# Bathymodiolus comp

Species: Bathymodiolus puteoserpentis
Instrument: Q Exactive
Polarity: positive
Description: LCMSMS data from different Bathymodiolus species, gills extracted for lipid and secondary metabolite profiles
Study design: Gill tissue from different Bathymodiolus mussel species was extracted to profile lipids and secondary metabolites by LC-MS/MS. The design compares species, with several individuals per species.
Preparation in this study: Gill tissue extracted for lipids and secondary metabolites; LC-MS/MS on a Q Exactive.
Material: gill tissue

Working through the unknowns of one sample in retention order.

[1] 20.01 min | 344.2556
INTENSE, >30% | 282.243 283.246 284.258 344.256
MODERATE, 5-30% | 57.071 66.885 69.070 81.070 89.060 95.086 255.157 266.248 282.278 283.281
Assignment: Tentatively the lipid NAE 18:3 (C20H35NO2, [M+Na]+). Another ion of the same compound would help confirm this. Estimated probability 0.86.
Fragment ions: 57.071 C4H9+; 69.070 C5H9+; 81.070 C6H9+; 95.086 C7H11+; 266.248 C17H32NO+ (C3H3NaO lost); 282.243 C17H32NO2+ (C3H3Na lost); 284.258 C17H34NO2+ (C3HNa lost); 344.256 C20H35NNaO2+ precursor

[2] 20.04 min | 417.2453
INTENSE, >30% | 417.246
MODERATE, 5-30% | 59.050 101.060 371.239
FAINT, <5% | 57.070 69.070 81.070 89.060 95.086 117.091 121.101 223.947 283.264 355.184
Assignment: Low-mass fragments fit 121.101 C9H13+, 117.091 C6H13O2+, 101.060 C5H9O2+, 95.086 C7H11+, 89.060 C4H9O2+, 81.070 C6H9+, 69.070 C5H9+, 57.070 C4H9+. No confident formula. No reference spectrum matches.

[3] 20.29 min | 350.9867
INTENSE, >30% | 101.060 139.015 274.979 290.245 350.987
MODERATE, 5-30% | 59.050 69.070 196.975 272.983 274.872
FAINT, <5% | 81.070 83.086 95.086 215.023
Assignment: Low-mass fragments fit 101.060 C5H9O2+, 69.070 C5H9+, 59.050 C3H7O+. No confident formula. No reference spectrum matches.

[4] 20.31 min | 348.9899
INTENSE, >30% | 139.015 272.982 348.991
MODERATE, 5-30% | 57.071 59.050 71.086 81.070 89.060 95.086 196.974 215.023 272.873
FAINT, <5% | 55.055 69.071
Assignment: The ion is C9H18Cl3NaO4P+.

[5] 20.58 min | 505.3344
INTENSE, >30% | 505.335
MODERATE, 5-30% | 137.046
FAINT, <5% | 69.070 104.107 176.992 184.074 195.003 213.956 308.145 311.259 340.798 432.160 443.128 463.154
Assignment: The ion is C24H50NaO9+. Another ion of the same compound would help confirm this.

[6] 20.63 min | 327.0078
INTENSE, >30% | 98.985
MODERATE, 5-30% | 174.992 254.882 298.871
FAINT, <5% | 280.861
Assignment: Best ion formula, uncertain: C9H19Cl3O4P+. Likely class: Organic phosphoric acids and derivatives. Estimated probability 0.66.
Possible structures for C9H18Cl3O4P [M+H]+ (probability): Tris(1-chloro-2-propyl)phosphate, CC(CCl)OP(=O)(OC(C)CCl)OC(C)CCl 0.22; other 0.78

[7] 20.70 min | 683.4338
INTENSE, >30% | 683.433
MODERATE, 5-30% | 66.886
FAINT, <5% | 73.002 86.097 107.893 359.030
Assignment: The ion is C35H64NaO11+. Another ion of the same compound would help confirm this.

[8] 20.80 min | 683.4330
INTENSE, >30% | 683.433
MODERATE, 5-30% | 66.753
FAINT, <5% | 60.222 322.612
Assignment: The ion is C35H64NaO11+. Another ion of the same compound would help confirm this.

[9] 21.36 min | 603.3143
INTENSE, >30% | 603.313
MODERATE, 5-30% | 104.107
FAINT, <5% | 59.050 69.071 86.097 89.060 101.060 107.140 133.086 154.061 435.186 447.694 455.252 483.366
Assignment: Low-mass fragments fit 154.061 C6H8N3O2+, 133.086 C6H13O3+, 104.107 C5H14NO+, 101.060 C5H9O2+, 89.060 C4H9O2+, 86.097 C5H12N+, 59.050 C3H7O+. No confident formula. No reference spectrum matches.

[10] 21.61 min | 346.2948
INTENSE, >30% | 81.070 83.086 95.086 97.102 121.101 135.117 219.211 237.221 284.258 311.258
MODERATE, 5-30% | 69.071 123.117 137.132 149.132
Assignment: The ion is C19H40NO4+. Likely class: Glycerolipids. Estimated probability 1.00.
Fragment ions: 69.071 C5H9+; 81.070 C6H9+; 83.086 C6H11+; 95.086 C7H11+; 97.102 C7H13+; 121.101 C9H13+; 123.117 C9H15+; 135.117 C10H15+; 137.132 C10H17+; 149.132 C11H17+; 219.211 C16H27+; 237.221 C16H29O+

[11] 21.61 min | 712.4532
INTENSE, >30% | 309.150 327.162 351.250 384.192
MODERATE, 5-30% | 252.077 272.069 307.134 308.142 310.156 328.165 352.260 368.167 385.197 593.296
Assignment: Tentative formulas, best first: C40H62N3O8+ (score 0.11, explains 80%). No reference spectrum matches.

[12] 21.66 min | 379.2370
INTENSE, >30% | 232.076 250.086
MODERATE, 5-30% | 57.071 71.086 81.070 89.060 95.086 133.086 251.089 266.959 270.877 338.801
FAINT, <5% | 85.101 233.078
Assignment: Tentatively Octocrylene, CCCCC(CC)COC(=O)C(C#N)=C(c1ccccc1)c1ccccc1 (C24H27NO2, [M+NH4]+). Likely class: Benzene and substituted derivatives. Estimated probability 0.69.
Fragment ions: 57.071 C4H9+; 71.086 C5H11+; 81.070 C6H9+; 85.101 C6H13+; 95.086 C7H11+; 250.086 C16H12NO2+
Possible structures for C24H27NO2 [M+NH4]+ (probability): Octocrylene, CCCCC(CC)COC(=O)C(C#N)=C(c1ccccc1)c1ccccc1 0.69; octan-2-yl 2-cyano-3,3-diphenylprop-2-enoate, CCCCCCC(C)OC(=O)C(C#N)=C(c1ccccc1)c1ccccc1 0.11; other 0.20

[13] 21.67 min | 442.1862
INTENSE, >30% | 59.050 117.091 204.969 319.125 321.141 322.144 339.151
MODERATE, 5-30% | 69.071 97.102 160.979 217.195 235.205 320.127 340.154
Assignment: Low-mass fragments fit 117.091 C6H13O2+, 97.102 C7H13+, 69.071 C5H9+. No confident formula. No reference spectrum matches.

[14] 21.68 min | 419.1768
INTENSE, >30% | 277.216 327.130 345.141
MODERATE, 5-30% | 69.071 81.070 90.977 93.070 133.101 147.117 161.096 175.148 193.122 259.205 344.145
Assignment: Low-mass fragments fit 147.117 C11H15+, 133.101 C10H13+, 93.070 C7H9+, 81.070 C6H9+, 69.071 C5H9+. No confident formula. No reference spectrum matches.

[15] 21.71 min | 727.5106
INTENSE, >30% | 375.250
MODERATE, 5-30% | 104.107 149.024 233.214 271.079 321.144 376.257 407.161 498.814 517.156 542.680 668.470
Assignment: The ion is C42H72NaO8+. Another ion of the same compound would help confirm this.

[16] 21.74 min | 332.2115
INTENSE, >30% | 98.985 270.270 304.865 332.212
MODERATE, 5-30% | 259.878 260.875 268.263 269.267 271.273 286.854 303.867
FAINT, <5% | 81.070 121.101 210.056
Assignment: Low-mass fragments fit 121.101 C9H13+, 81.070 C6H9+. No confident formula. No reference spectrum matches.

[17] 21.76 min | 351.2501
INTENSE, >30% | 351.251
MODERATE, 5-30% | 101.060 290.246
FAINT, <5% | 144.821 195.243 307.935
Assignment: Best ion formula, uncertain: C19H36NaO4+. Estimated probability 0.54.
Fragment ions: 101.060 C5H9O2+; 351.251 C19H36NaO4+ precursor
Possible structures for C19H36O4 [M+Na]+ (probability): 2-octanoyloxypropyl octanoate, CCCCCCCC(=O)OCC(C)OC(=O)CCCCCCC 0.41; other 0.59

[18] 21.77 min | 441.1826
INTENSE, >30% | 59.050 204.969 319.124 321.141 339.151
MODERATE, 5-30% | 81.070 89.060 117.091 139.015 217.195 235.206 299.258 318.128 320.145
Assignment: Low-mass fragments fit 117.091 C6H13O2+, 89.060 C4H9O2+, 81.070 C6H9+. No confident formula. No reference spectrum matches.

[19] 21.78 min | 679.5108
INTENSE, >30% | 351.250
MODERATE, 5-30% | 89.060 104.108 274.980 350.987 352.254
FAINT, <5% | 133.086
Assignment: Best ion formula, uncertain: C38H72NaO8+.

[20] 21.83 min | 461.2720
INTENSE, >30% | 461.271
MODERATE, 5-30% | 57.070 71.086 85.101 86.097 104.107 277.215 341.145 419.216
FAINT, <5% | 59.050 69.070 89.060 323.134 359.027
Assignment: Low-mass fragments fit 104.107 C5H14NO+, 89.060 C4H9O2+, 86.097 C5H12N+, 85.101 C6H13+, 71.086 C5H11+, 69.070 C5H9+, 59.050 C3H7O+, 57.070 C4H9+. No confident formula. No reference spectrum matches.

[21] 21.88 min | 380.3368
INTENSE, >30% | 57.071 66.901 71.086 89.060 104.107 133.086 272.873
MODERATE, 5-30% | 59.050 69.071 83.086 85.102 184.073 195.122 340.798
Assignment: Best ion formula, uncertain: C20H46NO5+. Estimated probability 0.59.
Fragment ions: 57.071 C4H9+; 59.050 C3H7O+; 69.071 C5H9+; 71.086 C5H11+; 83.086 C6H11+; 85.102 C6H13+; 195.122 C8H19O5+

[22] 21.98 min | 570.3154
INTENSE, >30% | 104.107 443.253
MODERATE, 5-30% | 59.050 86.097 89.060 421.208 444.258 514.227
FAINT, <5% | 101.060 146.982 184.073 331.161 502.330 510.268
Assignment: Low-mass fragments fit 104.107 C5H14NO+, 89.060 C4H9O2+, 86.097 C5H12N+, 59.050 C3H7O+. Tentative formulas, best first: C27H50NNaO8P+ (score 0.40, explains 85%). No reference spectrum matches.

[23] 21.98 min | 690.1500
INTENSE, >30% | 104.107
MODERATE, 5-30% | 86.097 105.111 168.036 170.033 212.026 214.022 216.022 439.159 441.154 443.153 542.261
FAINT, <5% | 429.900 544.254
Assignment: Low-mass fragments fit 104.107 C5H14NO+, 86.097 C5H12N+. No confident formula. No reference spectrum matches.

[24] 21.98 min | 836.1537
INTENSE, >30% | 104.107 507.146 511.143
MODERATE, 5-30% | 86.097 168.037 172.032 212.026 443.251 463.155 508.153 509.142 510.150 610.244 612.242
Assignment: Low-mass fragments fit 104.107 C5H14NO+, 86.097 C5H12N+. No confident formula. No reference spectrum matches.

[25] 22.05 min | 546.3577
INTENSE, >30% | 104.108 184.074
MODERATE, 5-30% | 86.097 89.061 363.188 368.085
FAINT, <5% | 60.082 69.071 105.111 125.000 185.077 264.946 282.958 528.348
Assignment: Ion C28H53NO7P+, likely [M+H]+ of C28H52NO7P; structure open. Likely class: Glycerophospholipids. Estimated probability 0.72.
Fragment ions: 86.097 C5H12N+; 104.108 C5H14NO+; 184.074 C5H15NO4P+

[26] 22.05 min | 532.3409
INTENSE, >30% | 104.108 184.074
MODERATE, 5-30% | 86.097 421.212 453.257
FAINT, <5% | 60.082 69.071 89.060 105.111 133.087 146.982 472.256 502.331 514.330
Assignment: Probably LPC 19:3, C27H50NO7P, as [M+H]+. Estimated probability 0.75.
Fragment ions: 86.097 C5H12N+; 104.108 C5H14NO+; 184.074 C5H15NO4P+; 514.330 C27H49NO6P+ (H2O lost)

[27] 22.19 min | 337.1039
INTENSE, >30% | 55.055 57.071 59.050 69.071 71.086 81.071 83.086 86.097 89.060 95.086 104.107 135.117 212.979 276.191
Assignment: Low-mass fragments fit 135.117 C10H15+, 104.107 C5H14NO+, 95.086 C7H11+, 89.060 C4H9O2+, 86.097 C5H12N+, 83.086 C6H11+, 81.071 C6H9+, 71.086 C5H11+, 69.071 C5H9+, 59.050 C3H7O+. Tentative formulas, best first: C16H21N2O2S2+ (score 0.14, explains 76%). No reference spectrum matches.

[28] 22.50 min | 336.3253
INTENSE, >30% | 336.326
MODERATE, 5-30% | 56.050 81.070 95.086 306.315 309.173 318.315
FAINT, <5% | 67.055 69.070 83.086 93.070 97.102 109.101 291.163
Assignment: The ion is C22H42NO+. Estimated probability 0.99.
Fragment ions: 56.050 C3H6N+; 67.055 C5H7+; 69.070 C5H9+; 81.070 C6H9+; 83.086 C6H11+; 93.070 C7H9+; 95.086 C7H11+; 97.102 C7H13+; 109.101 C8H13+; 336.326 C22H42NO+ precursor

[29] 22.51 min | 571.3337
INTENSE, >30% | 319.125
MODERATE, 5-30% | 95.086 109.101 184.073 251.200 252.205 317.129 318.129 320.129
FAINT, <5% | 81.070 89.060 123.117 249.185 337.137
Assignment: Low-mass fragments fit 109.101 C8H13+, 95.086 C7H11+. No confident formula. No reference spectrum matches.
